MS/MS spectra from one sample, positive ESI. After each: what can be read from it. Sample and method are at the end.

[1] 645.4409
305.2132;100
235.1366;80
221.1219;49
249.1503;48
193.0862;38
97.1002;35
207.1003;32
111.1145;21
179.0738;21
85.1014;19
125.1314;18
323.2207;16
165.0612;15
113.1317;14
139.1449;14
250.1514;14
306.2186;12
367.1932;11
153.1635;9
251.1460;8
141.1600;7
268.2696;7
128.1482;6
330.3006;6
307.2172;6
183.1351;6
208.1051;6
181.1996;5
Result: The ion is C32H69O8S2+. A better scan would help confirm this. Eluted at 318 s.
Peaks: 85.1014 C6H13+; 97.1002 C7H13+; 113.1317 C8H17+; 125.1314 C9H17+; 153.1635 C11H21+; 179.0738 C7H15O3S+; 193.0862 C11H13O3+; 207.1003 C12H15O3+; 221.1219 C10H21O3S+; 235.1366 C11H23O3S+; 249.1503 C12H25O3S+; 251.1460 C15H23OS+; 323.2207 C19H31O4+

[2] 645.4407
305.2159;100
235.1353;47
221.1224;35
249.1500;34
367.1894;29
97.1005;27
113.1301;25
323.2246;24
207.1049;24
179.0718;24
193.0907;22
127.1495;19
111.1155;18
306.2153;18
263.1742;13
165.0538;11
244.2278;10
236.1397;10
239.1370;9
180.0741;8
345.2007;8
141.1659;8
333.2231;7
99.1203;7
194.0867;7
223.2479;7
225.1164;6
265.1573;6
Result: The ion is C32H69O8S2+. A better scan would help confirm this. Eluted at 321 s.
Peaks: 97.1005 C7H13+; 111.1155 C8H15+; 165.0538 C9H9O3+; 207.1049 C9H19O3S+; 225.1164 C9H21O4S+; 235.1353 C11H23O3S+; 305.2159 C16H33O3S+; 323.2246 C16H35O4S+

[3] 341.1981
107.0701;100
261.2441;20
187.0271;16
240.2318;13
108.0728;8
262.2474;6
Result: [M+H]+ of C15H32O6S; a weak lead is 2-(2-undecoxyethoxy)ethyl hydrogen sulfate, CCCCCCCCCCCOCCOCCOS(=O)(=O)O or something close to it. Class: Organic sulfuric acids and derivatives. A better scan would help confirm this. Eluted at 313 s.
Peaks: 107.0701 C4H11O3+; 187.0271 C4H11O6S+ (C11H22 lost); 261.2441 C15H33O3+ (SO3 lost)
Candidates for C15H32O6S [M+H]+, with the chance of each: 2-(2-undecoxyethoxy)ethyl hydrogen sulfate, CCCCCCCCCCCOCCOCCOS(=O)(=O)O: 62%; other: 38%

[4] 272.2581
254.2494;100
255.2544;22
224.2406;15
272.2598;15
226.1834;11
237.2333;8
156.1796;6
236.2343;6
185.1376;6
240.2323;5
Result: Likely formula C16H33NO2 ([M+H]+, ion C16H34NO2+). A better scan would help confirm this. Eluted at 309 s.
Peaks: 240.2323 C15H30NO+ (CH4O lost); 254.2494 C16H32NO+ (H2O lost); 272.2598 C16H34NO2+ precursor

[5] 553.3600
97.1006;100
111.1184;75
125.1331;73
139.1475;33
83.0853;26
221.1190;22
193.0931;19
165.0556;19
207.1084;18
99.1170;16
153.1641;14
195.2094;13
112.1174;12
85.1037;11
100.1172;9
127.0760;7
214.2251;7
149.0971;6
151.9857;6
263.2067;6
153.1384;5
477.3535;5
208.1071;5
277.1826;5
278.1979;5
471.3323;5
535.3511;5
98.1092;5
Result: Fragments with one fitting formula: 153.1641 C11H21+, 153.1384 C9H17N2+, 149.0971 C10H13O+, 139.1475 C10H19+, 127.0760 C7H11O2+, 125.1331 C9H17+, 99.1170 C7H15+, 97.1006 C7H13+, 83.0853 C6H11+. No formula scored well. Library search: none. Eluted at 308 s.

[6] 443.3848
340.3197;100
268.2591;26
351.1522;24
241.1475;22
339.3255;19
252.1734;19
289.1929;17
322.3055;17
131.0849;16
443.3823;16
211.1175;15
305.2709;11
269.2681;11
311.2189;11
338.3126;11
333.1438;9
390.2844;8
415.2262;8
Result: Candidate ion formulas, none certain: C25H51N2O4+ (31% of fragment height). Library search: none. Eluted at 312 s.

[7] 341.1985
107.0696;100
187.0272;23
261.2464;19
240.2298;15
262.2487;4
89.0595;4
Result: [M+H]+ of C15H32O6S; a weak lead is 2-(2-undecoxyethoxy)ethyl hydrogen sulfate, CCCCCCCCCCCOCCOCCOS(=O)(=O)O or something close to it. Class: Organic sulfuric acids and derivatives. Eluted at 314 s.
Peaks: 89.0595 C4H9O2+; 107.0696 C4H11O3+; 187.0272 C4H11O6S+ (C11H22 lost)
Candidates for C15H32O6S [M+H]+, with the chance of each: 2-(2-undecoxyethoxy)ethyl hydrogen sulfate, CCCCCCCCCCCOCCOCCOS(=O)(=O)O: 58%; other: 42%

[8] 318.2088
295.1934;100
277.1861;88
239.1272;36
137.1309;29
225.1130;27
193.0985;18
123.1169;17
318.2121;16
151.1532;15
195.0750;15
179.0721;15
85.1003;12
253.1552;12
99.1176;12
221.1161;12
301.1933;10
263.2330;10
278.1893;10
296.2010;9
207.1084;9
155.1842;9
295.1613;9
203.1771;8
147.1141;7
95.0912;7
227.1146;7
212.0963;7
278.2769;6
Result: Best ion formula, uncertain: C16H32NO3S+. A better scan would help confirm this. Much of the strong signal is not assigned to this ion. Eluted at 319 s.

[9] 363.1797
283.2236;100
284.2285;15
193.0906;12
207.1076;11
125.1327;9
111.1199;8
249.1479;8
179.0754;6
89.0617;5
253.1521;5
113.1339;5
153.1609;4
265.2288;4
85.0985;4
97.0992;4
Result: [M+Na]+ of C15H32O6S; a weak lead is 2-(2-undecoxyethoxy)ethyl hydrogen sulfate, CCCCCCCCCCCOCCOCCOS(=O)(=O)O or something close to it. Another ion of the same compound would help confirm this. Eluted at 317 s.
Peaks: 125.1327 C9H17+; 193.0906 C8H17O3S+ (C7H15NaO3 lost); 283.2236 C15H32NaO3+ (SO3 lost)

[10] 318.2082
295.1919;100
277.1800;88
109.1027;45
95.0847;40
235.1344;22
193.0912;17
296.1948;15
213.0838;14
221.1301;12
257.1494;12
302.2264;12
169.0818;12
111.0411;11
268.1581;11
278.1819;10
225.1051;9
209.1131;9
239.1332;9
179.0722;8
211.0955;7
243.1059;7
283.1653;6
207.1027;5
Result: Best ion formula, uncertain: C16H32NO3S+. A better scan would help confirm this. Much of the strong signal is not assigned to this ion. Eluted at 320 s.

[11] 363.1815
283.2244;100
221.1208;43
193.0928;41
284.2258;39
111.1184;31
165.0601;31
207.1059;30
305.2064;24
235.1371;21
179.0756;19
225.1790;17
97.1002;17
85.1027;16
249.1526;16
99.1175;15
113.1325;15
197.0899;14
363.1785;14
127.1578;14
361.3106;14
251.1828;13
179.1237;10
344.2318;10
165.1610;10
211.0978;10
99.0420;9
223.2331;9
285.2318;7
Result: Best ion formula, uncertain: C15H32NaO6S+. A better scan would help confirm this. Eluted at 319 s.

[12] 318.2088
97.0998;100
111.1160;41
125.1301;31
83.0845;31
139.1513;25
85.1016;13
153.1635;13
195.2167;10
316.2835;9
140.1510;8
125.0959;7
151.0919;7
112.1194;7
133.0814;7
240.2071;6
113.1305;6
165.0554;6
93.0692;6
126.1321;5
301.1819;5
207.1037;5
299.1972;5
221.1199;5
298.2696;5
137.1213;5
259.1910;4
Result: Best ion formula, uncertain: C16H32NO3S+. Eluted at 308 s.
Peaks: 83.0845 C6H11+; 85.1016 C6H13+; 93.0692 C7H9+; 97.0998 C7H13+; 111.1160 C8H15+; 125.0959 C8H13O+ (C8H19NO2S lost); 153.1635 C11H21+ (C5H11NO3S lost); 207.1037 C9H19O3S+ (C7H13N lost); 221.1199 C10H21O3S+ (C6H11N lost); 301.1819 C16H29O3S+ (NH3 lost)

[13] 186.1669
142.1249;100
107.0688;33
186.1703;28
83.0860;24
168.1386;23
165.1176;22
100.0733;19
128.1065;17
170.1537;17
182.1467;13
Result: No formula scored well. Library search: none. Eluted at 314 s.

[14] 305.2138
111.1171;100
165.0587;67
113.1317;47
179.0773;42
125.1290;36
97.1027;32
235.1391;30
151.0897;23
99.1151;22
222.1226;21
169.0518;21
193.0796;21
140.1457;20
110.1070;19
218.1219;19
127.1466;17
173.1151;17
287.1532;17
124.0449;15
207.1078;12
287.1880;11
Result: Best ion formula, uncertain: C16H33O3S+. A better scan would help confirm this. Much of the strong signal is not assigned to this ion. Eluted at 320 s.

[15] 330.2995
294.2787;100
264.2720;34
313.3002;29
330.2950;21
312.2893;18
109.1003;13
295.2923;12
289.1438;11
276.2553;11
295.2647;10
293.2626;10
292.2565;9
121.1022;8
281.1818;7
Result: The ion is C19H40NO3+. A better scan would help confirm this. Eluted at 318 s.
Peaks: 109.1003 C8H13+; 121.1022 C9H13+; 294.2787 C19H36NO+ (2 H2O lost); 295.2647 C19H35O2+ (H2O + NH3 lost); 312.2893 C19H38NO2+ (H2O lost)
Candidates for C19H39NO3 [M+H]+, with the chance of each: Penaresidin A, CCC(C)C(O)CCCCCCCCCCC1NC(CO)C1O: 7%; Penaresidin B, CC(C)CC(O)CCCCCCCCCCC1NC(CO)C1O: 6%; 3,4-dihydroxy-N-pentadecylbutanamide, CCCCCCCCCCCCCCCNC(=O)CC(O)CO: 4%; CCCCCCCCCCCCCCC(O)CC(=O)NCCO (in silico): 3%; other: 80%

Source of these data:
Sample origin: Homo sapiens
Instrument: maXis
Preparation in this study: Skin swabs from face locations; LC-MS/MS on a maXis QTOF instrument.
Time: day 14, 0 hours after use
Treatment: Colgate facial cleanser
Material: facial skin swab
Title: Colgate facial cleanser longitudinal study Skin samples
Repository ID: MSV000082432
